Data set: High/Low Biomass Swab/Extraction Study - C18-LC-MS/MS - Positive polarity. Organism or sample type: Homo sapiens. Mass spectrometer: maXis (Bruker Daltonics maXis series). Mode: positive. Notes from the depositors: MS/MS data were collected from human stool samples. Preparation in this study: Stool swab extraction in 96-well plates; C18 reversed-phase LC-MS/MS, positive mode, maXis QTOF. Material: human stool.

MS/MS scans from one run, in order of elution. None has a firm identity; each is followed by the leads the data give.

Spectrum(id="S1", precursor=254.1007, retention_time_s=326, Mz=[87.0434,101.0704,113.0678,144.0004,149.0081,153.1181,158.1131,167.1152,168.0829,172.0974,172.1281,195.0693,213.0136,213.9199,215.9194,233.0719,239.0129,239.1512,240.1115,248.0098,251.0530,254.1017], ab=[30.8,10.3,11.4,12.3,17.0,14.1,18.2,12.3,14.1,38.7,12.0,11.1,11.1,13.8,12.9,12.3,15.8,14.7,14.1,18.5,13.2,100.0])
Ion formula probably C10H17NNaO5+. A better scan would help confirm this.

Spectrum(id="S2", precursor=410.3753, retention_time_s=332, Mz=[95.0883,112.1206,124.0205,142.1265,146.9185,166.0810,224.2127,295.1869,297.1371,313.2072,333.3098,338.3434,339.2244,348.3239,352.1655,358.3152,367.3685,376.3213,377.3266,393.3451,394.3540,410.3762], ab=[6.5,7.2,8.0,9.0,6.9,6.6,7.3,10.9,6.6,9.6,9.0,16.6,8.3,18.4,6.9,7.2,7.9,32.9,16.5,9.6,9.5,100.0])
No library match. Ranked ion formulas (unconfirmed): C24H48N3O2+, score 0.70. The first would be C24H47N3O2 as [M+H]+. Assuming C24H48N3O2+: assigned ions: 393.3451 C24H45N2O2+, 367.3685 C23H47N2O+, 348.3239 C23H42NO+, 338.3434 C22H44NO+, 224.2127 C13H26N3+. Mass differences fit HNCO to 367.3685.

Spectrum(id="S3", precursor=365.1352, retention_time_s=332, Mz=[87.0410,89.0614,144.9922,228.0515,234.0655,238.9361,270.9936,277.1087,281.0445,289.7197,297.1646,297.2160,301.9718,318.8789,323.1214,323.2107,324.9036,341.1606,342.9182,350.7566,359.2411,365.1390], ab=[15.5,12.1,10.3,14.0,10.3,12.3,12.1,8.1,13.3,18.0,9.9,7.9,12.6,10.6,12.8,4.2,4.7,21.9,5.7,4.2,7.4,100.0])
Ion formula probably C20H22NaO5+. Another ion of the same compound would help confirm this.

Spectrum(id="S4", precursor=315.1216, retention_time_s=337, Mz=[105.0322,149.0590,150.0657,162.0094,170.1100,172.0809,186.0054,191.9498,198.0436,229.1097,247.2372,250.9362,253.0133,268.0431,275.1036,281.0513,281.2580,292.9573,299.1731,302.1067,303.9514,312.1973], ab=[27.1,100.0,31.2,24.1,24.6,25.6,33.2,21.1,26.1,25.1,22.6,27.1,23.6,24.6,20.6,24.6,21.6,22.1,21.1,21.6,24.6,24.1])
Ion formula probably C18H19O5+. A better scan would help confirm this. Some main peaks are unassigned, so the spectrum may be mixed.

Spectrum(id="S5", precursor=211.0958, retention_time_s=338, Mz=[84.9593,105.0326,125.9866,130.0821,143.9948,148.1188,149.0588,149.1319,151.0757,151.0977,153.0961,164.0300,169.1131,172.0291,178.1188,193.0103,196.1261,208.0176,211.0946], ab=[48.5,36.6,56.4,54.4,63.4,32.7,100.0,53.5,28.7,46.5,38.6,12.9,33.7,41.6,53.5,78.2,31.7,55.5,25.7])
Ion formula probably C11H15O4+. A better scan would help confirm this. Some main peaks are unassigned, so the spectrum may be mixed.

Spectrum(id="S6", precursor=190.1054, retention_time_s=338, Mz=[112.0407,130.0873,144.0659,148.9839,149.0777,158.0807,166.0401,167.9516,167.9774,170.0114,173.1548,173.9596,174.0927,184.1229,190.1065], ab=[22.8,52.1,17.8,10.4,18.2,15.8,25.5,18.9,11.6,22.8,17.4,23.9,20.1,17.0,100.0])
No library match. No formula scored well. Low-mass fragments fit 144.0659 C6H10NO3+.

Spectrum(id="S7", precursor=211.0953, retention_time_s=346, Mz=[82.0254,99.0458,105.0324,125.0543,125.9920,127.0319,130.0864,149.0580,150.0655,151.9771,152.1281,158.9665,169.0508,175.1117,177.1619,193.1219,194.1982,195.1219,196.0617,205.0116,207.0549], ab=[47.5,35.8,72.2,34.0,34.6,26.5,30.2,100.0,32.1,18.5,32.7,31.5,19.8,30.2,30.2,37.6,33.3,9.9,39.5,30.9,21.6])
Ion formula probably C11H15O4+. A better scan would help confirm this. Some main peaks are unassigned, so the spectrum may be mixed.

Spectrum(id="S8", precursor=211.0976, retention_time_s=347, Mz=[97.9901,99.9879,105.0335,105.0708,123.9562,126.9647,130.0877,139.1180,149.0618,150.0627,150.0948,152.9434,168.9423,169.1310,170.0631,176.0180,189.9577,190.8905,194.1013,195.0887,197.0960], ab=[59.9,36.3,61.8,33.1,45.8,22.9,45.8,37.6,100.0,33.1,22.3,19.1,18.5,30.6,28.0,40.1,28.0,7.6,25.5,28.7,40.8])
Composition C11H15O4+; not identified further. A better scan would help confirm this. Some main peaks are unassigned, so the spectrum may be mixed.

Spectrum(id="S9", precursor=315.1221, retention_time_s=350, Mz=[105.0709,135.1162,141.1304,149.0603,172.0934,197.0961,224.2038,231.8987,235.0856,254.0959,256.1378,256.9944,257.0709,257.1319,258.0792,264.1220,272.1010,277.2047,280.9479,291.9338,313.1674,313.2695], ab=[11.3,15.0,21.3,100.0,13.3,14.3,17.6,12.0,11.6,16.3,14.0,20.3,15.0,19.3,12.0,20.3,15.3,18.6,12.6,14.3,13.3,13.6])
Ion formula probably C18H19O5+. A better scan would help confirm this. Some main peaks are unassigned, so the spectrum may be mixed.

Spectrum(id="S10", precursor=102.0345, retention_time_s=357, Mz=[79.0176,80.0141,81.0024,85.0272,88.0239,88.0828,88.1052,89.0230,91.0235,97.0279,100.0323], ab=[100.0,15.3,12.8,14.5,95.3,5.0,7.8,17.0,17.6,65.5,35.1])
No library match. No formula scored well.

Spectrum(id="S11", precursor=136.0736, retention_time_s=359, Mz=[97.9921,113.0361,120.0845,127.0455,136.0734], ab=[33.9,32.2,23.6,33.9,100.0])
Ion formula probably C6H11NNaO+. Another ion of the same compound would help confirm this.

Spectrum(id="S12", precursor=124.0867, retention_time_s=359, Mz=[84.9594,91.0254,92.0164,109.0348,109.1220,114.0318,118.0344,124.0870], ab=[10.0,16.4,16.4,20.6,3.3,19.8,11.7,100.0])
Ion formula probably C6H10N3+. A better scan would help confirm this.

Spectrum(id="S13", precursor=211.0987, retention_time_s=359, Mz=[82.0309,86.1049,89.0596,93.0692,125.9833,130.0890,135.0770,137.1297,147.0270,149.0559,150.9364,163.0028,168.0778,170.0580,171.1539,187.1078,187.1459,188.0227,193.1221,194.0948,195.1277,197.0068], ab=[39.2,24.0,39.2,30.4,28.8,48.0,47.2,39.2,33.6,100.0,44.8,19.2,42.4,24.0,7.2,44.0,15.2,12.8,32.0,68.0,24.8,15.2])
Ion formula probably C11H15O4+. A better scan would help confirm this. Some main peaks are unassigned, so the spectrum may be mixed.

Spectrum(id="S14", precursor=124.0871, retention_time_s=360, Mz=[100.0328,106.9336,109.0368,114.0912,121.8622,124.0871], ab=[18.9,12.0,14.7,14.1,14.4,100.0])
Ion formula probably C6H10N3+. A better scan would help confirm this.

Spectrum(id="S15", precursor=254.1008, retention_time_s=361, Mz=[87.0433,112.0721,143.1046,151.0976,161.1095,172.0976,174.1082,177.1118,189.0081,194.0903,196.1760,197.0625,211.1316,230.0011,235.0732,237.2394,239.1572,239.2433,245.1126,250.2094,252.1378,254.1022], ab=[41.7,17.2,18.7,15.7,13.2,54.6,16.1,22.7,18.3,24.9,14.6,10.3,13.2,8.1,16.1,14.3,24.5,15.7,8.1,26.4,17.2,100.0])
[M+Na]+ of C10H17NO5; best candidate, uncertain: 2-[acetyl(2-acetyloxyethyl)amino]ethyl acetate, CC(=O)OCCN(CCOC(C)=O)C(C)=O.

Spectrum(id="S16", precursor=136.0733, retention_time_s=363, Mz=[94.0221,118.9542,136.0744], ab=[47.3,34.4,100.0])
Ion formula probably C6H11NNaO+. Another ion of the same compound would help confirm this.

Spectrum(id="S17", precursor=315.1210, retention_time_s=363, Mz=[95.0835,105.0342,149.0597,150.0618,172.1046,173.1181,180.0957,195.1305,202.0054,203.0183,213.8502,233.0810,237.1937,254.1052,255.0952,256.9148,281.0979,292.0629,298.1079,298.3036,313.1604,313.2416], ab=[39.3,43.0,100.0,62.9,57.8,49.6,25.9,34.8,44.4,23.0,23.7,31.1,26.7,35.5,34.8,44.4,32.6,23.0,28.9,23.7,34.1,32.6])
Ion formula probably C18H19O5+. A better scan would help confirm this. Some main peaks are unassigned, so the spectrum may be mixed.

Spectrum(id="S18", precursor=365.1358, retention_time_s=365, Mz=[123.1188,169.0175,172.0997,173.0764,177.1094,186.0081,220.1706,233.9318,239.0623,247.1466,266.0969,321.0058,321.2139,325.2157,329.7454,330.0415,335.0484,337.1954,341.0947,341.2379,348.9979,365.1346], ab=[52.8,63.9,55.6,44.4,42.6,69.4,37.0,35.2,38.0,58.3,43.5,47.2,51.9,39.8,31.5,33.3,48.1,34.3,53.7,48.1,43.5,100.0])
Composition C20H22NaO5+; not identified further. Another ion of the same compound would help confirm this. Some main peaks are unassigned, so the spectrum may be mixed.

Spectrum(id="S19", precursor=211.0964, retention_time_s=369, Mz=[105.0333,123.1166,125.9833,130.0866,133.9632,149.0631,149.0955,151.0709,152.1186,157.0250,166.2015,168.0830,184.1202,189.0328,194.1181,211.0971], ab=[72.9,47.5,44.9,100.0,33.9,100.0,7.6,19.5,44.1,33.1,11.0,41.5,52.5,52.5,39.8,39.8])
Ion formula probably C11H15O4+. A better scan would help confirm this. Some main peaks are unassigned, so the spectrum may be mixed.

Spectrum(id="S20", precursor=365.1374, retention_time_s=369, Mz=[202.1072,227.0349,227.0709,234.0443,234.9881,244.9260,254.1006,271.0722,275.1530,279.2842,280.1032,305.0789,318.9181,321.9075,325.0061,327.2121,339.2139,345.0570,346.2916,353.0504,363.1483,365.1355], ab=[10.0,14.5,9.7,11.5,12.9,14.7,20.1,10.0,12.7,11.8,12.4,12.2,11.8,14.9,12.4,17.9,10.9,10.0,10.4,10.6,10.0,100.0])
Ion formula probably C20H22NaO5+. Another ion of the same compound would help confirm this. Some main peaks are unassigned, so the spectrum may be mixed.

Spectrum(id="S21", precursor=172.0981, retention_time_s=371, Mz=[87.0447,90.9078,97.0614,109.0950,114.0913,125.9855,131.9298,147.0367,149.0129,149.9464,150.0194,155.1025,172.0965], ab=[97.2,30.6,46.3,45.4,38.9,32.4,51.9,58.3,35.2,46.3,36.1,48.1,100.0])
Ion formula probably C8H14NO3+. A better scan would help confirm this. Some main peaks are unassigned, so the spectrum may be mixed.

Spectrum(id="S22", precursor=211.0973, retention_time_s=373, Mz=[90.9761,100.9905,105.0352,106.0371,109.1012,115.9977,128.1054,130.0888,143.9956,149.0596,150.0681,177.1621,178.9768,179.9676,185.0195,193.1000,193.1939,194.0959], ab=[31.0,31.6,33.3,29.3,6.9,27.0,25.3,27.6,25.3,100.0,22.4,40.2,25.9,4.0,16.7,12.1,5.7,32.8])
Ion formula probably C11H15O4+. Some main peaks are unassigned, so the spectrum may be mixed.
